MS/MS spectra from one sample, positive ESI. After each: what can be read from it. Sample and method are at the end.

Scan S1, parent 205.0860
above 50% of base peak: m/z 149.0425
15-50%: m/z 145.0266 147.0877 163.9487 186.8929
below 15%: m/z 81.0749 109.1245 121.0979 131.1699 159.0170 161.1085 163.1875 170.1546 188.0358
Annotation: Ion formula C12H13O3+; adduct and structure open. A better scan would help confirm this. Some main peaks are unassigned, so the spectrum may be mixed. Observed at 1998 s.

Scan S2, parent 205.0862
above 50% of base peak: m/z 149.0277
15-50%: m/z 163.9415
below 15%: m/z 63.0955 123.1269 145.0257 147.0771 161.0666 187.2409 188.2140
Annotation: Tentative composition C12H13O3+. A better scan would help confirm this. Some main peaks are unassigned, so the spectrum may be mixed. Observed at 2020 s.

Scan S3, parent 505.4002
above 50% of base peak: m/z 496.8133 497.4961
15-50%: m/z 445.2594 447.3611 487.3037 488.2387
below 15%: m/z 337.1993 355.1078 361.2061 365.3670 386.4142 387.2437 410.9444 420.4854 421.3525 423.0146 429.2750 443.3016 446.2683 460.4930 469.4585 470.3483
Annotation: Tentative composition C30H53N2O4+. A better scan would help confirm this. Some main peaks are unassigned, so the spectrum may be mixed. Observed at 2041 s.

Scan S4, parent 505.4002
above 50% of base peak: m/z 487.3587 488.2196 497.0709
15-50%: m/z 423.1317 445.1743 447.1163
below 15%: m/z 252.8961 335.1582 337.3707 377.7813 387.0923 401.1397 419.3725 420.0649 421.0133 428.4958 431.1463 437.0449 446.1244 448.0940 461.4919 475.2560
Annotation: Tentative composition C30H53N2O4+. A better scan would help confirm this. Some main peaks are unassigned, so the spectrum may be mixed. Observed at 2007 s.

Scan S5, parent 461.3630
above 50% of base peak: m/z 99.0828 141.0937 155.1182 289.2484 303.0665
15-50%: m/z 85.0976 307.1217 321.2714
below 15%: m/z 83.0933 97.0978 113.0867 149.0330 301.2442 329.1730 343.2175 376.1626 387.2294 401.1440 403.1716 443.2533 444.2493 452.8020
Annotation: Tentative composition C29H49O4+. This ion alone may not settle the call. Some main peaks are unassigned, so the spectrum may be mixed. Observed at 2000 s.

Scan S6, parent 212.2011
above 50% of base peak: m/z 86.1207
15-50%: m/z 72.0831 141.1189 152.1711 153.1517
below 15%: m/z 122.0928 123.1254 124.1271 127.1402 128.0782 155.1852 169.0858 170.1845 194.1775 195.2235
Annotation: Tentative composition C13H26NO+. Some main peaks are unassigned, so the spectrum may be mixed. Observed at 2004 s.

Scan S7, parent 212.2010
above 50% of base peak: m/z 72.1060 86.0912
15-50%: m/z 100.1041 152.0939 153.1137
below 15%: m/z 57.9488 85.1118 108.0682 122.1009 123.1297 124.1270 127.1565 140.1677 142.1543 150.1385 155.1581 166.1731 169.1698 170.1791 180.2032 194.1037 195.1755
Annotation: Tentative composition C13H26NO+. Some main peaks are unassigned, so the spectrum may be mixed. Observed at 2038 s.

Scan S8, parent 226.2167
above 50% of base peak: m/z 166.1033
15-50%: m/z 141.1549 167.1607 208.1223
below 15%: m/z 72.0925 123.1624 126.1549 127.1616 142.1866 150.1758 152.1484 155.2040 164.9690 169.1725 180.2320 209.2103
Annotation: Tentative composition C14H28NO+. A better scan would help confirm this. Observed at 1997 s.

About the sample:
Organism or sample type: Homo sapiens
Instrument: LTQ Velos ETD
Sample: method: lipidomics LC-MS/MS positive mode; material: cerebrospinal fluid; clinical group: reference population (no known metabolic disease)
Project: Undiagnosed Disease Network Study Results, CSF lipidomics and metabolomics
